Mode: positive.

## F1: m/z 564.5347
High (over 30%): 262.253 [C18H32N+] | Mid (10 to 30%): 280.262 263.258 250.252 [C17H32N+] | Low (up to 10%): 546.525 [C36H68NO2+ loss of H2O] 281.270 264.268 561.525 282.281 561.392
Interpretation: A weak lead: Cer 36:2;O2, C36H69NO3, [M+H]+. This scan alone may not settle the call. tR 688 s.

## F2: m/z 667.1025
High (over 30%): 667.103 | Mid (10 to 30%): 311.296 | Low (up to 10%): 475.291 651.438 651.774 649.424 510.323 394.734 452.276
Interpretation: Reads as inorganic or metal-containing ion. This scan alone may not settle the call. tR 700 s.

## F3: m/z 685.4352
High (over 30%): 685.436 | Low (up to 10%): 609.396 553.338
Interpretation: The ion is C42H63NaO4P+. Another ion of the same compound would help confirm this. tR 709 s.

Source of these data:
Source given for the study: food metagenome
Acquired on: maXis
Setting: solid material, frozen
Method: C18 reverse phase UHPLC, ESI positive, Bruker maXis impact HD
Material: Chuck_roast_raw
Extract: ethanol-water (19:1)
Project: GFOP - Food - Beverage - Data set 1
Repository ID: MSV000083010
